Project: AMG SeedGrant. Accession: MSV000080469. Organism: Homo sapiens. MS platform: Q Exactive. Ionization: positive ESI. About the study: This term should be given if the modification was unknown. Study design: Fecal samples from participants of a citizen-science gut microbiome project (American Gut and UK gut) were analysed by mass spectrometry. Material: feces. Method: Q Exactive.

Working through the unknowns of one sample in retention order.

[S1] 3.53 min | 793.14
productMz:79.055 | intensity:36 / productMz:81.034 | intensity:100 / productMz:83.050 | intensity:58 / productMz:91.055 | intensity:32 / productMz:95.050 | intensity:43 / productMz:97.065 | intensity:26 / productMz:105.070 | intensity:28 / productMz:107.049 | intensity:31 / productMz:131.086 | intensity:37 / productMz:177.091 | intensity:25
Small ions: 131.086 C10H11+, 107.049 C7H7O+, 105.070 C8H9+, 95.050 C6H7O+, 91.055 C7H7+, 83.050 C5H7O+, 81.034 C5H5O+, 79.055 C6H7+. Possible markers: 91.055 (benzyl or tropylium).

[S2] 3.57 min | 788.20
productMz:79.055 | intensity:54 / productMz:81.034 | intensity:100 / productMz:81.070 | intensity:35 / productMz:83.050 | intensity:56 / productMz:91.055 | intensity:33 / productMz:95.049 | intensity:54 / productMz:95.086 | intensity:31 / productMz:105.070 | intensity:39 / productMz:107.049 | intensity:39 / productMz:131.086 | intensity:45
Small ions: 131.086 C10H11+, 107.049 C7H7O+, 105.070 C8H9+, 95.086 C7H11+, 95.049 C6H7O+, 91.055 C7H7+, 83.050 C5H7O+, 81.070 C6H9+, 81.034 C5H5O+, 79.055 C6H7+. Possible markers: 91.055 (benzyl or tropylium).

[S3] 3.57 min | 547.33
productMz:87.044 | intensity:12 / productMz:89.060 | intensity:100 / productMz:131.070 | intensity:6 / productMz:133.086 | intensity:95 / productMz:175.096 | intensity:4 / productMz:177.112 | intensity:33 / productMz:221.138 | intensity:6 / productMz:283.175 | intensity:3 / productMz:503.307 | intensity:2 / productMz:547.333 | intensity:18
Small ions: 89.060 C4H9O2+, 87.044 C4H7O2+. Possible markers: 89.060 (polyethylene glycol unit).

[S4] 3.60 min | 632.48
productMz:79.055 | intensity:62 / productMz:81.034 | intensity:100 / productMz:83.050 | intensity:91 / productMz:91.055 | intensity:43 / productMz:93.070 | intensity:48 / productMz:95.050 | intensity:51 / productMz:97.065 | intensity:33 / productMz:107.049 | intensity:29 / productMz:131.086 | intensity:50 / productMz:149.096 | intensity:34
Small ions: 131.086 C10H11+, 97.065 C6H9O+, 95.050 C6H7O+, 93.070 C7H9+, 91.055 C7H7+, 83.050 C5H7O+, 81.034 C5H5O+, 79.055 C6H7+. Possible markers: 91.055 (benzyl or tropylium).

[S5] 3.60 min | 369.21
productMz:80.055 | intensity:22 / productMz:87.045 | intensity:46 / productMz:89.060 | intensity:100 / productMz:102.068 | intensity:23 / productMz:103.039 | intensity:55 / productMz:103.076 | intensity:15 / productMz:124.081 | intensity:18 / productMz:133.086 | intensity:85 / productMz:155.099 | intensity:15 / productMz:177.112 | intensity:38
Likely magnesium adduct ion: MgC15H36NO5Cl+. Estimated probability 0.52.

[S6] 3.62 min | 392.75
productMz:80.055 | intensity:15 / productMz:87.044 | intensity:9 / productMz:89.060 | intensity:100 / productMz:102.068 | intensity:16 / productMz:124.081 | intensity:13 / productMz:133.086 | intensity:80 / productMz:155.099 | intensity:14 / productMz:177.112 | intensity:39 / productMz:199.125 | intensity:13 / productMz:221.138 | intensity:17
Small ions: 89.060 C4H9O2+, 87.044 C4H7O2+. Possible markers: 89.060 (polyethylene glycol unit).

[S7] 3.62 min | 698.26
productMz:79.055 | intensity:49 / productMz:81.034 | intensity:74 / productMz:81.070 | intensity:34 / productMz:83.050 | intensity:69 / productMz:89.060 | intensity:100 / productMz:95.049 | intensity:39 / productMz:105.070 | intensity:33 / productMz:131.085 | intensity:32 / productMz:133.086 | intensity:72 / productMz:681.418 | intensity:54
Small ions: 131.085 C10H11+, 105.070 C8H9+, 95.049 C6H7O+, 89.060 C4H9O2+, 83.050 C5H7O+, 81.070 C6H9+, 81.034 C5H5O+, 79.055 C6H7+. Possible markers: 89.060 (polyethylene glycol unit).

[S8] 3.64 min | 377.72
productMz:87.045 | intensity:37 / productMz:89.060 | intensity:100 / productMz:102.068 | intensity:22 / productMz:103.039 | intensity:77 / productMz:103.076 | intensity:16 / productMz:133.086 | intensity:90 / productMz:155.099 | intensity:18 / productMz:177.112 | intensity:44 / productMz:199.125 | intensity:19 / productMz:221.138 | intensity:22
Small ions: 103.076 C5H11O2+, 103.039 C4H7O3+, 89.060 C4H9O2+, 87.045 C4H7O2+. Possible markers: 89.060 (polyethylene glycol unit).

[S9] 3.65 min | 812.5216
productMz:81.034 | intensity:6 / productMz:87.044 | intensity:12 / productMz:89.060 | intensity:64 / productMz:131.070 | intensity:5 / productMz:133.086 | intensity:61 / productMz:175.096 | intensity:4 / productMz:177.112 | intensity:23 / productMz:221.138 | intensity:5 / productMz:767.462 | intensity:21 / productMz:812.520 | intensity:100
Small ions: 89.060 C4H9O2+, 87.044 C4H7O2+, 81.034 C5H5O+. Possible markers: 89.060 (polyethylene glycol unit).

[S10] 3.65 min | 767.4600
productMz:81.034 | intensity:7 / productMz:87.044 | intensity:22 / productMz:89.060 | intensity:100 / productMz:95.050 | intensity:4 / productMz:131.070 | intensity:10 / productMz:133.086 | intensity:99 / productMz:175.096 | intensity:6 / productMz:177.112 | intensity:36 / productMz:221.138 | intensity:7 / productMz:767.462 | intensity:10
Small ions: 89.060 C4H9O2+, 87.044 C4H7O2+, 81.034 C5H5O+. Possible markers: 89.060 (polyethylene glycol unit).

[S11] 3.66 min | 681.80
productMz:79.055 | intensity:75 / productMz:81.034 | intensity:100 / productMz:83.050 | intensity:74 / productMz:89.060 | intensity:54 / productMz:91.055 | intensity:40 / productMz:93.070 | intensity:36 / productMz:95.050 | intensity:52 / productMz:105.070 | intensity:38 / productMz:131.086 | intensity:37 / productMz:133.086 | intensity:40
Small ions: 131.086 C10H11+, 105.070 C8H9+, 95.050 C6H7O+, 93.070 C7H9+, 91.055 C7H7+, 89.060 C4H9O2+, 83.050 C5H7O+, 81.034 C5H5O+, 79.055 C6H7+. Possible markers: 91.055 (benzyl or tropylium), 89.060 (polyethylene glycol unit).

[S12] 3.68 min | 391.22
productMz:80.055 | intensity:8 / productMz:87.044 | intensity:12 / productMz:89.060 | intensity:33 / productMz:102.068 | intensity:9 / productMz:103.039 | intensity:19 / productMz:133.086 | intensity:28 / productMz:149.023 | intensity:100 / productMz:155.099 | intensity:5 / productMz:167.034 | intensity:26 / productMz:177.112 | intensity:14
Small ions: 103.039 C4H7O3+, 89.060 C4H9O2+, 87.044 C4H7O2+. Possible markers: 89.060 (polyethylene glycol unit).

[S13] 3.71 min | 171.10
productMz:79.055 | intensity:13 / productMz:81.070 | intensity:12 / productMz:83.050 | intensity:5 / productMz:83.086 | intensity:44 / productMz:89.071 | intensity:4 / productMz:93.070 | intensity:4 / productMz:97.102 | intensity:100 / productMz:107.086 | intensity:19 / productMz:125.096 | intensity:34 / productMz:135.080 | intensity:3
Small ions: 107.086 C8H11+, 97.102 C7H13+.

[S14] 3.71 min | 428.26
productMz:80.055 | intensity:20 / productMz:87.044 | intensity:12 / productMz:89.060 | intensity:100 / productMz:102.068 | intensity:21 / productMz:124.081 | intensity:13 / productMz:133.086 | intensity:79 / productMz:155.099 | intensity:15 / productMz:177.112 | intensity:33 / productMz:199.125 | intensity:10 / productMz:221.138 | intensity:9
Small ions: 89.060 C4H9O2+, 87.044 C4H7O2+. Possible markers: 89.060 (polyethylene glycol unit).

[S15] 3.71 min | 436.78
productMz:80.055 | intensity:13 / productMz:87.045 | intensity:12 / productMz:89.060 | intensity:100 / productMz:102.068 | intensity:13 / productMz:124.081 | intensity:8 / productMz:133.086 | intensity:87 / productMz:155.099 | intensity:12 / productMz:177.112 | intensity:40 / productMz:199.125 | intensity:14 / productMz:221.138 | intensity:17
Small ions: 89.060 C4H9O2+, 87.045 C4H7O2+. Possible markers: 89.060 (polyethylene glycol unit).

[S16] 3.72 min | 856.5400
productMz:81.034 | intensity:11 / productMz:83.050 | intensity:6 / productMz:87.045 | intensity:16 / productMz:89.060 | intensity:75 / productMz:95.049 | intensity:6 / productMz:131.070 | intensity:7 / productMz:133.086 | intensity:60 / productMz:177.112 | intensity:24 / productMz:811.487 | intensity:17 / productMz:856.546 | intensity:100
Small ions: 95.049 C6H7O+, 89.060 C4H9O2+, 87.045 C4H7O2+, 83.050 C5H7O+, 81.034 C5H5O+. Possible markers: 89.060 (polyethylene glycol unit).

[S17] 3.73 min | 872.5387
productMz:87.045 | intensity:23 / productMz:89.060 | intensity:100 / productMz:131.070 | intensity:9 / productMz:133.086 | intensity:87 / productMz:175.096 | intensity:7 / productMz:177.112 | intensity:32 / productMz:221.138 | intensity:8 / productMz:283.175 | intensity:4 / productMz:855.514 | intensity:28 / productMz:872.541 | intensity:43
Small ions: 89.060 C4H9O2+, 87.045 C4H7O2+. Possible markers: 89.060 (polyethylene glycol unit).

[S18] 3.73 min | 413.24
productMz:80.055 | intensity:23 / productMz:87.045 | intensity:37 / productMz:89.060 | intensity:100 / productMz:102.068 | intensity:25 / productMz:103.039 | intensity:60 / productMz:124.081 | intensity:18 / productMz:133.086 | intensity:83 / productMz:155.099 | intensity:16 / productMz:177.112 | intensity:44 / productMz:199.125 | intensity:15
Likely magnesium adduct ion: MgC15H39N3O6S+. Estimated probability 0.61.

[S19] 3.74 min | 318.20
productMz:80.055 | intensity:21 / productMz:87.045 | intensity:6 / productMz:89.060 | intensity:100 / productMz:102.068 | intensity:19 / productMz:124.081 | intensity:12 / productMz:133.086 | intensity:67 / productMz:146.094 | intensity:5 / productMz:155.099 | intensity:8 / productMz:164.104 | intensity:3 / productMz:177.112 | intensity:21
Small ions: 89.060 C4H9O2+, 87.045 C4H7O2+. Possible markers: 89.060 (polyethylene glycol unit).

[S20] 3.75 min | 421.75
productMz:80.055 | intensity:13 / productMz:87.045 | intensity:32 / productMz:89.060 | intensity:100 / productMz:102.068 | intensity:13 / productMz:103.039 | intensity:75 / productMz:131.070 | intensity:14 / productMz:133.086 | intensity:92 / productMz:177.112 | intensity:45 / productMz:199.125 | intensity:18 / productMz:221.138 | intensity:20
Small ions: 103.039 C4H7O3+, 89.060 C4H9O2+, 87.045 C4H7O2+. Possible markers: 89.060 (polyethylene glycol unit).

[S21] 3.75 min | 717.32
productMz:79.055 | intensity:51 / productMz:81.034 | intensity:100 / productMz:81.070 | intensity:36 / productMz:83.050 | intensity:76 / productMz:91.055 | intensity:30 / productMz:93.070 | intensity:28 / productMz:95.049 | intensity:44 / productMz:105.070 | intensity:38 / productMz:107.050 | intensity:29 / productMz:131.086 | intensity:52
Small ions: 131.086 C10H11+, 107.050 C7H7O+, 105.070 C8H9+, 95.049 C6H7O+, 93.070 C7H9+, 91.055 C7H7+, 83.050 C5H7O+, 81.070 C6H9+, 81.034 C5H5O+, 79.055 C6H7+. Possible markers: 91.055 (benzyl or tropylium).

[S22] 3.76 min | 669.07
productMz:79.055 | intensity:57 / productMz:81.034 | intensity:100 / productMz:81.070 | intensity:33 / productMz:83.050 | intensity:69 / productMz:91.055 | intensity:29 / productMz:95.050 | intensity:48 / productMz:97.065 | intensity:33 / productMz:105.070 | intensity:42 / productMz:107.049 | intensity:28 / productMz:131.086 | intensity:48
Small ions: 131.086 C10H11+, 105.070 C8H9+, 97.065 C6H9O+, 95.050 C6H7O+, 91.055 C7H7+, 83.050 C5H7O+, 81.070 C6H9+, 81.034 C5H5O+, 79.055 C6H7+. Possible markers: 91.055 (benzyl or tropylium).

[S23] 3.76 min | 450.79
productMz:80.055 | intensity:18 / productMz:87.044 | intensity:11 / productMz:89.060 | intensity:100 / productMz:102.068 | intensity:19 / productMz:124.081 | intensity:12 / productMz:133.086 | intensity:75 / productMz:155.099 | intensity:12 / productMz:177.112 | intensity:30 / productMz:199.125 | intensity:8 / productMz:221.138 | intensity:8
Small ions: 89.060 C4H9O2+, 87.044 C4H7O2+. Possible markers: 89.060 (polyethylene glycol unit).

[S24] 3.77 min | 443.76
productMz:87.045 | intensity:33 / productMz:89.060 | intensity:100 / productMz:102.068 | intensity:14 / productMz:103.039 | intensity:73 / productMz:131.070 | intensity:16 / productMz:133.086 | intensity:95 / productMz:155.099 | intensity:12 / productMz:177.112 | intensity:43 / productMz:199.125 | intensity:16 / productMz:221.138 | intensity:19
Small ions: 103.039 C4H7O3+, 89.060 C4H9O2+, 87.045 C4H7O2+. Possible markers: 89.060 (polyethylene glycol unit).

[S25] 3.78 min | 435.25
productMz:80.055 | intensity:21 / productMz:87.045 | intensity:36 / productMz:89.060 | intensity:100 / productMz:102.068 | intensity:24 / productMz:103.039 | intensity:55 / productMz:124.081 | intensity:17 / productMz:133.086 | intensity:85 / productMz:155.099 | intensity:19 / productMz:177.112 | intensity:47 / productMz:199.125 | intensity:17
Small ions: 103.039 C4H7O3+, 89.060 C4H9O2+, 87.045 C4H7O2+. Possible markers: 89.060 (polyethylene glycol unit).

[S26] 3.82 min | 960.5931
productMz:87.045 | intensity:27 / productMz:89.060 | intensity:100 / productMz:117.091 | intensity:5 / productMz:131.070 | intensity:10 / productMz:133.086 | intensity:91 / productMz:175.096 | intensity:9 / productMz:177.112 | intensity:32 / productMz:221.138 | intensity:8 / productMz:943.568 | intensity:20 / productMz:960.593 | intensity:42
Small ions: 89.060 C4H9O2+, 87.045 C4H7O2+. Possible markers: 89.060 (polyethylene glycol unit).

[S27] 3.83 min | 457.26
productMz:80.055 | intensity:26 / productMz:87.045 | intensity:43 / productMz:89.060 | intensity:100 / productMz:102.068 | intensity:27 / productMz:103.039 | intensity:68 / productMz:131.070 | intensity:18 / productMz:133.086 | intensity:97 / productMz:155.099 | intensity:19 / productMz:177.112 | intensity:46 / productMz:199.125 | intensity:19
Small ions: 103.039 C4H7O3+, 89.060 C4H9O2+, 87.045 C4H7O2+. Possible markers: 89.060 (polyethylene glycol unit).

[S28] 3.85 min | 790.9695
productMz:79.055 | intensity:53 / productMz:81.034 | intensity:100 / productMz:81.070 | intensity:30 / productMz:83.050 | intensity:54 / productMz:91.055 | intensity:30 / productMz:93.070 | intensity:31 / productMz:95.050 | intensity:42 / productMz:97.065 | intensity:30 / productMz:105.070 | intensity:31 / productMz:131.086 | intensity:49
Small ions: 131.086 C10H11+, 105.070 C8H9+, 97.065 C6H9O+, 95.050 C6H7O+, 93.070 C7H9+, 91.055 C7H7+, 83.050 C5H7O+, 81.070 C6H9+, 81.034 C5H5O+, 79.055 C6H7+. Possible markers: 91.055 (benzyl or tropylium).

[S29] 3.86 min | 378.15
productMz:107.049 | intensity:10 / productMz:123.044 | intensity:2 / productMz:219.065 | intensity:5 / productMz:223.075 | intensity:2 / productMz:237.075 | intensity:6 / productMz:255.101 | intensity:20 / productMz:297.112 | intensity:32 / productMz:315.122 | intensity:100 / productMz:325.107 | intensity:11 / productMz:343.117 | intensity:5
Small ions: 107.049 C7H7O+.

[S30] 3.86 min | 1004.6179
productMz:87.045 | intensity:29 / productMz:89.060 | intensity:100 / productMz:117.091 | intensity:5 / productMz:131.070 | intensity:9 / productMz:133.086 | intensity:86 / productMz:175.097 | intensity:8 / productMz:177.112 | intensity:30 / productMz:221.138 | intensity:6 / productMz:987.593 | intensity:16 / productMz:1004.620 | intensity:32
Small ions: 89.060 C4H9O2+, 87.045 C4H7O2+. Possible markers: 89.060 (polyethylene glycol unit).

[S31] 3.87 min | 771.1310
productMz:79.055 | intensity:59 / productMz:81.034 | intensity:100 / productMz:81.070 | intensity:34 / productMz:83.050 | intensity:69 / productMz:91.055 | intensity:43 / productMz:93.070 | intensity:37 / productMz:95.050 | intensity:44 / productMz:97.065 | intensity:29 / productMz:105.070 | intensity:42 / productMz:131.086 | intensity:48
Small ions: 131.086 C10H11+, 105.070 C8H9+, 97.065 C6H9O+, 95.050 C6H7O+, 93.070 C7H9+, 91.055 C7H7+, 83.050 C5H7O+, 81.070 C6H9+, 81.034 C5H5O+, 79.055 C6H7+. Possible markers: 91.055 (benzyl or tropylium).

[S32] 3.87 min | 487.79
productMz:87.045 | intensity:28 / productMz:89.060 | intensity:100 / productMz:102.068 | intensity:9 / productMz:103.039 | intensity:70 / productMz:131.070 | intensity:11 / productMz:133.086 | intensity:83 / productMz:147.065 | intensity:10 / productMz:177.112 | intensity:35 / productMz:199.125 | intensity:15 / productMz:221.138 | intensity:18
Small ions: 103.039 C4H7O3+, 89.060 C4H9O2+, 87.045 C4H7O2+. Possible markers: 89.060 (polyethylene glycol unit).

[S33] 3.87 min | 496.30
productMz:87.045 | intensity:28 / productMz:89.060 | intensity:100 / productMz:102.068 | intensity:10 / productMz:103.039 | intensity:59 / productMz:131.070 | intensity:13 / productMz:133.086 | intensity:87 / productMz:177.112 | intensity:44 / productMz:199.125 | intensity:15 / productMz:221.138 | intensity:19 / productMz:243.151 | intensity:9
Small ions: 103.039 C4H7O3+, 89.060 C4H9O2+, 87.045 C4H7O2+. Possible markers: 89.060 (polyethylene glycol unit).

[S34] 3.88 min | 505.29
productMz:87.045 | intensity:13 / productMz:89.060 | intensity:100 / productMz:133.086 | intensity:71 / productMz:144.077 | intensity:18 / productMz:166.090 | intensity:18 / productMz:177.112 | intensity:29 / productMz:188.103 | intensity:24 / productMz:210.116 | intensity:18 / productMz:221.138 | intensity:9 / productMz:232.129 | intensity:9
Small ions: 89.060 C4H9O2+, 87.045 C4H7O2+. Possible markers: 89.060 (polyethylene glycol unit).
